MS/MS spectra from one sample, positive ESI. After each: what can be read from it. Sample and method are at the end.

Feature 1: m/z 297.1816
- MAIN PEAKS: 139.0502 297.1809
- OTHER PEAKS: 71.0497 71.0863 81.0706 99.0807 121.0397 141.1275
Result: Fragments with one fitting formula: 141.1275 C9H17O+, 139.0502 C6H7N2O2+. Candidate ion formulas, none certain: C15H25N2O4+, score 0.43. Eluted at 164 s.

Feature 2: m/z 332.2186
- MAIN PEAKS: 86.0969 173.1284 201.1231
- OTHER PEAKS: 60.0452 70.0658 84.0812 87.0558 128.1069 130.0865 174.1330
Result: Tentatively Ser-Ile-Leu, CCC(C)C(NC(=O)C(N)CO)C(=O)NC(CC(C)C)C(=O)O or a related isomer (C15H29N3O5, [M+H]+). Likely class: Carboxylic acids and derivatives. Estimated probability 0.51. Eluted at 164 s.
Annotated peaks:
  201.1231 C9H17N2O3+
  173.1284 C8H17N2O2+
  130.0865 C6H12NO2+
  128.1069 C7H14NO+
  87.0558 C3H7N2O+
  86.0969 C5H12N+
  60.0452 C2H6NO+
Candidates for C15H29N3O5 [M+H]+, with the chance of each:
  Ser-Ile-Ile, CCC(C)C(NC(=O)C(NC(=O)C(N)CO)C(C)CC)C(=O)O, p=0.16
  Ser-Ile-Leu, CCC(C)C(NC(=O)C(N)CO)C(=O)NC(CC(C)C)C(=O)O, p=0.10
  Ser-Leu-Leu, CC(C)CC(NC(=O)C(CC(C)C)NC(=O)C(N)CO)C(=O)O, p=0.04
  Ser-Leu-Ile, CCC(C)C(NC(=O)C(CC(C)C)NC(=O)C(N)CO)C(=O)O, p=0.04
  not listed, p=0.66

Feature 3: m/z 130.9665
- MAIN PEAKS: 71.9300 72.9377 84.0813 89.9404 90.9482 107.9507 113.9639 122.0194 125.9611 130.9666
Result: Likely iron adduct ion: FeC2H5NO2+. Estimated probability 0.97. Eluted at 165 s.

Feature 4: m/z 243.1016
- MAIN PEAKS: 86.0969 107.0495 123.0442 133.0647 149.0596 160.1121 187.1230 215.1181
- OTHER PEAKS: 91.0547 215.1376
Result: Fragments with one fitting formula: 123.0442 C7H7O2+, 107.0495 C7H7O+, 91.0547 C7H7+, 86.0969 C5H12N+. Often a marker: 86.0969 (leucine or isoleucine immonium); isomers are possible. Eluted at 167 s.

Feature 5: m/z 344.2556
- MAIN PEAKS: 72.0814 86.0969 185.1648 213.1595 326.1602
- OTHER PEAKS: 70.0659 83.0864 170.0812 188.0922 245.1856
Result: Tentatively Val-Leu-Ile, CCC(C)C(NC(=O)C(CC(C)C)NC(=O)C(N)C(C)C)C(=O)O or a related isomer (C17H33N3O4, [M+H]+). Likely class: Polypeptides. Estimated probability 0.51. Eluted at 167 s.
Annotated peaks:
  245.1856 C12H25N2O3+ (loss of C5H9NO)
  213.1595 C11H21N2O2+
  188.0922 C8H14NO4+
  185.1648 C10H21N2O+
  170.0812 C8H12NO3+
  86.0969 C5H12N+
  83.0864 C6H11+
  72.0814 C4H10N+
  70.0659 C4H8N+
Candidates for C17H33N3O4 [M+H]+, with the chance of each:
  Val-Ile-Ile, CCC(C)C(NC(=O)C(NC(=O)C(N)C(C)C)C(C)CC)C(=O)O, p=0.06
  Val-Ile-Leu, CCC(C)C(NC(=O)C(N)C(C)C)C(=O)NC(CC(C)C)C(=O)O, p=0.04
  Val-Leu-Ile, CCC(C)C(NC(=O)C(CC(C)C)NC(=O)C(N)C(C)C)C(=O)O, p=0.03
  not listed, p=0.87

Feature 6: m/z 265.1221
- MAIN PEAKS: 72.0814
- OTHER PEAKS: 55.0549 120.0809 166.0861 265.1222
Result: Fragments with one fitting formula: 120.0809 C8H10N+, 72.0814 C4H10N+. Candidate ion formulas, none certain: C10H21N2O4S+, score 0.14. Eluted at 168 s.

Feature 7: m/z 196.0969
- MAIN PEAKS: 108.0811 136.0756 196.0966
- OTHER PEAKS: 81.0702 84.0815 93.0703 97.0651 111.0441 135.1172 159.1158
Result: The ion is C10H14NO3+. This scan alone may not settle the call. Estimated probability 0.96. Eluted at 168 s.
Annotated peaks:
  196.0966 C10H14NO3+ precursor
  136.0756 C8H10NO+ (loss of C2H4O2)
  111.0441 C6H7O2+ (loss of C4H7NO)
  108.0811 C7H10N+ (loss of C3H4O3)
  97.0651 C6H9O+ (loss of C4H5NO2)
  93.0703 C7H9+
  84.0815 C5H10N+
  81.0702 C6H9+
Candidates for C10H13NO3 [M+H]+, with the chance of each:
  3-(5-formyl-2,4-dimethyl-1H-pyrrol-3-yl)propanoic acid, Cc1[nH]c(C=O)c(C)c1CCC(=O)O, p=0.21
  not listed, p=0.79

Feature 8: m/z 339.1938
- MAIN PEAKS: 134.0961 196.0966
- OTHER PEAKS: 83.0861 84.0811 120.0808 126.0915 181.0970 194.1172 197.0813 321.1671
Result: Fragments with one fitting formula: 134.0961 C9H12N+, 126.0915 C7H12NO+, 120.0808 C8H10N+, 84.0811 C5H10N+, 83.0861 C6H11+. Eluted at 170 s.

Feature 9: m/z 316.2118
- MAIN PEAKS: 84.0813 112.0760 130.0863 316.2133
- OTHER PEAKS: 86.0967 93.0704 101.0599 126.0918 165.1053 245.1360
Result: Ion C16H30NO5+, likely [M+H]+ of C16H29NO5; structure open. Estimated probability 0.71. Eluted at 170 s.
Annotated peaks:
  316.2133 C16H30NO5+ precursor
  130.0863 C6H12NO2+
  126.0918 C7H12NO+
  112.0760 C6H10NO+
  101.0599 C5H9O2+
  93.0704 C7H9+
  86.0967 C5H12N+
  84.0813 C5H10N+

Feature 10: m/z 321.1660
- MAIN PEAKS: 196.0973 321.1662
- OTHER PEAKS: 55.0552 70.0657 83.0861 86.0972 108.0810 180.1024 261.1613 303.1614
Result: Fragments with one fitting formula: 108.0810 C7H10N+, 83.0861 C6H11+, 70.0657 C4H8N+. Often a marker: 70.0657 (proline immonium); isomers are possible. Eluted at 170 s.

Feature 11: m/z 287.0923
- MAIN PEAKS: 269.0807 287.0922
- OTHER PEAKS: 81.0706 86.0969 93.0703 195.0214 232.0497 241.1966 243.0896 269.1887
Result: Fragments with one fitting formula: 93.0703 C7H9+, 86.0969 C5H12N+. Often a marker: 86.0969 (leucine or isoleucine immonium); isomers are possible. Eluted at 172 s.

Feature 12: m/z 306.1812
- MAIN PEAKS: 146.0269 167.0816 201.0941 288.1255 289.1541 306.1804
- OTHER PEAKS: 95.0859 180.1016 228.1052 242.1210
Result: Best ion formula, uncertain: C16H24N3O3+. This scan alone may not settle the call. Eluted at 172 s.

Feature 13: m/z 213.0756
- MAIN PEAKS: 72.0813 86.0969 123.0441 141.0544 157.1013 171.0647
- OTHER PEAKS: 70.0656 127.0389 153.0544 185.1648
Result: Neutral losses: C2H2O to 171.0647, C2H4O2 to 153.0544. Fragments with one fitting formula: 153.0544 C8H9O3+, 141.0544 C7H9O3+, 127.0389 C6H7O3+, 123.0441 C7H7O2+, 70.0656 C4H8N+. Often a marker: 70.0656 (proline immonium); isomers are possible. Eluted at 172 s.

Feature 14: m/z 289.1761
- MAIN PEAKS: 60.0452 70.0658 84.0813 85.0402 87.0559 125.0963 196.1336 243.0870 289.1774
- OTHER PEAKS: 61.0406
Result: Fragments with one fitting formula: 125.0963 C8H13O+, 87.0559 C3H7N2O+, 85.0402 C3H5N2O+, 84.0813 C5H10N+, 70.0658 C4H8N+. Often a marker: 84.0813 (lysine or pipecolate immonium), 70.0658 (proline immonium); isomers are possible. Eluted at 173 s.

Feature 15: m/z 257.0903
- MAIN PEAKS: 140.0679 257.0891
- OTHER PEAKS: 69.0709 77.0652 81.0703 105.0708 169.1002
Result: Best ion formula, uncertain: C12H14N2NaO3+. Another ion of the same compound would help confirm this. Eluted at 173 s.

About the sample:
Species: Rattus norvegicus
Instrument: Q Exactive
Treatment: control diet
Material: feces
Latitude and longitude as deposited: 42.06 N, 87.67 W
Strain: Sprague Dawley
Time: time point 2
Method: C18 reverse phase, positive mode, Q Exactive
Extract: methanol-water methanol-water (1:1)
Title: ONR Primary - Stool and Plasma
Tags: ONR, GNPS, Metabolomics, Rat, Feces, Blood
